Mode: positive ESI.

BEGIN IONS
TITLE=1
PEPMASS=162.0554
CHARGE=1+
84.959 2
89.038 1 C7H5+
107.050 2 C7H7O+
114.956 4
116.049 12 C8H6N+
116.070 3
116.972 8
117.980 3
132.967 3
134.060 12 C8H8NO+
134.081 5
144.044 15 C9H6NO+
144.065 3
162.055 100 C9H8NO2+ precursor
END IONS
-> C9H8NO2+; most likely C9H7NO2 as [M+H]+. No structure assigned. This scan alone may not settle the call. tR 213 s.
Possible structures for C9H7NO2 [M+H]+ (probability): 2,8-Quinolinediol, O=c1ccc2cccc(O)c2[nH]1, p=19% | Quinoline-4,8-diol, Oc1ccnc2c(O)cccc12, p=9% | 2,6-dihydroisoquinoline-1,5-dione, O=C1CC=Cc2c1cc[nH]c2=O, p=6% | other, p=66%

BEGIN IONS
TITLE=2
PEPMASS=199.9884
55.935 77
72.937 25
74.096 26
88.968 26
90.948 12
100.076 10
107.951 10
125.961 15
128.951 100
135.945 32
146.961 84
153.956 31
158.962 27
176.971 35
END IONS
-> Reads as inorganic or metal-containing ion. tR 213 s.

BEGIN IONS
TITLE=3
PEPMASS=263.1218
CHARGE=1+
58.995 11 C2H3S+
70.065 20 C4H8N+
86.006 6 C3H4NS+
91.054 47 C7H7+
111.092 7 C6H11N2+
113.030 8
120.081 7
128.053 100 C6H10NS+
130.065 8 C9H8N+
145.080 10 C6H13N2S+
157.076 11 C10H9N2+
158.060 7 C10H8NO+
175.087 10 C10H11N2O+
263.119 42 C14H19N2OS+ precursor
END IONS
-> Ion formula C14H19N2OS+; adduct and structure open. Likely class: Benzene and substituted derivatives. This scan alone may not settle the call. tR 215 s.

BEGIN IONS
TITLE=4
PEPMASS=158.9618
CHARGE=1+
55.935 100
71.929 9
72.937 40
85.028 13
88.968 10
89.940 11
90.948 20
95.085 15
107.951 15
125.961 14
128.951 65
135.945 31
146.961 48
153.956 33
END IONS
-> Reads as inorganic or metal-containing ion. tR 215 s.

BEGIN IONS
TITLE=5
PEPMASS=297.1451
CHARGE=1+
55.054 7 C4H7+
67.054 8 C5H7+
84.081 58 C5H10N+
85.065 7 C5H9O+
86.097 7 C5H12N+
95.086 8 C7H11+
126.055 23 C6H8NO2+
130.086 13 C6H12NO2+
255.133 8 C12H19N2O4+
259.067 7
264.051 11
279.074 61
279.231 13
297.144 100 C14H21N2O5+ precursor
END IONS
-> C14H21N2O5+; most likely C14H20N2O5 as [M+H]+. No structure assigned. Likely class: Carboxylic acids and derivatives. tR 213 s.
Possible structures for C14H20N2O5 [M+H]+ (probability): CC(=O)NC(CCCCn1ccc(=O)c(O)c1C)C(=O)O (in silico), p=10% | CC(=O)NC(CCCCn1cc(O)c(=O)cc1C)C(=O)O (in silico), p=7% | other, p=83%

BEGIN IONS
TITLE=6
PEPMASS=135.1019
55.935 5
59.050 2
73.065 100 C4H9O+ from *CCOCC
79.054 11
89.060 13 C4H9O2+
90.948 3
91.054 60
93.070 4
107.049 10
107.086 5
118.110 3
END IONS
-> Likely 2-(2-Ethoxyethoxy)ethanol, CCOCCOCCO (C6H14O3, [M+H]+). Likely class: Organooxygen compounds. tR 214 s.
Possible structures for C6H14O3 [M+H]+ (probability): 2-(2-Ethoxyethoxy)ethanol, CCOCCOCCO, p=79% | other, p=21%

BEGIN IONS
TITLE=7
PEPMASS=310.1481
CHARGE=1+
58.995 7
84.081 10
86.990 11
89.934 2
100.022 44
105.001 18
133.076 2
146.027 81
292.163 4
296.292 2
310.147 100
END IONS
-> Small ions: 84.081 C5H10N+. Formula candidates: C16H24NO3S+ (score 0.43, explains 82%). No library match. tR 212 s.

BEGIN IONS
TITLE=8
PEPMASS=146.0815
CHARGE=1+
56.050 4 C3H6N+
57.034 12 C3H5O+
64.927 8
82.065 5 C5H8N+
86.060 9 C4H8NO+
87.044 4 C4H7O2+
100.076 12 C5H10NO+
116.070 5 C5H10NO2+
118.065 9
121.966 4
123.964 20
128.049 3
128.070 3 C6H10NO2+
146.081 100 C6H12NO3+ precursor
END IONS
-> C6H12NO3+; most likely C6H11NO3 as [M+H]+. No structure assigned. tR 215 s.

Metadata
Organism or sample type: Mus musculus
Mass spectrometer: Q Exactive
This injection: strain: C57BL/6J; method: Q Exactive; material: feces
Study: Hyperglycemic Gut Antibiotic Resilience
